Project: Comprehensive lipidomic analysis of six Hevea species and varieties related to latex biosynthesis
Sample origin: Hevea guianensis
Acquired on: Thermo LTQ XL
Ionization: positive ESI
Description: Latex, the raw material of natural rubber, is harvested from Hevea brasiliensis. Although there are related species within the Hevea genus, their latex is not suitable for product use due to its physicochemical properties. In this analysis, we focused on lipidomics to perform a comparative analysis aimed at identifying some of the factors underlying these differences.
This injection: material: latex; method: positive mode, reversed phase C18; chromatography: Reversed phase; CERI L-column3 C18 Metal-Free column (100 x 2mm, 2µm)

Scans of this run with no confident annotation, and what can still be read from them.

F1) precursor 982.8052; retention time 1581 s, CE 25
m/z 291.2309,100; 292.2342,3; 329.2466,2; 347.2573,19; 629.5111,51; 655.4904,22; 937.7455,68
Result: Likely formula C61H104O8 ([M+NH4]+, ion C61H108NO8+). Class: Glycerolipids. (p = 0.85).
Peak assignments: 291.2309: C19H31O2+; 347.2573: C22H35O3+; 629.5111: C40H69O5+; 655.4904: C41H67O6+; 937.7455: C59H101O8+ loss of C2H7N

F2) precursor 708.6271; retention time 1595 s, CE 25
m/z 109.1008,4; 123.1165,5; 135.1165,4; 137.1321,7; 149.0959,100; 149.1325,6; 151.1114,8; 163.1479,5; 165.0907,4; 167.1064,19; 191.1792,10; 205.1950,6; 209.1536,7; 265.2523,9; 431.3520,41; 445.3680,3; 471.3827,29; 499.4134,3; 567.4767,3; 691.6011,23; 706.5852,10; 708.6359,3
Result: Likely formula C47H78O3 ([M+NH4]+, ion C47H82NO3+). (p = 0.80).
Possible structures for C47H78O3 [M+NH4]+ (probability): CCCCCCCCCCCCCCCCCC(=O)Oc1c(C)c(C)c2c(c1C)CCC(C)(CCC=C(C)CCC=C(C)CCC=C(C)C)O2 (in silico) (20%); something else (80%)
Peak assignments: 109.1008: C8H13+; 123.1165: C9H15+; 137.1321: C10H17+; 149.0959: C10H13O+; 149.1325: C11H17+; 151.1114: C10H15O+; 163.1479: C12H19+; 165.0907: C10H13O2+; 167.1064: C10H15O2+; 191.1792: C14H23+; 205.1950: C15H25+; 265.2523: C18H33O+; 691.6011: C47H79O3+ loss of NH3

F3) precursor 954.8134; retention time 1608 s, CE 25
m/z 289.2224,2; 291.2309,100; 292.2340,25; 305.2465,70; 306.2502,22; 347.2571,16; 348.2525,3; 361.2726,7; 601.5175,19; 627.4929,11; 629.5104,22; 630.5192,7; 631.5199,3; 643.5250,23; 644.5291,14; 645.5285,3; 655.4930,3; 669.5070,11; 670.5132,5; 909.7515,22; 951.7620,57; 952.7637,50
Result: Tentative composition C60H108NO7+. (p = 0.53).
Peak assignments: 291.2309: C19H31O2+; 305.2465: C20H33O2+; 347.2571: C22H35O3+; 361.2726: C23H37O3+; 601.5175: C39H69O4+; 629.5104: C40H69O5+; 643.5250: C41H71O5+; 669.5070: C42H69O6+; 909.7515: C58H101O7+ loss of C2H7N
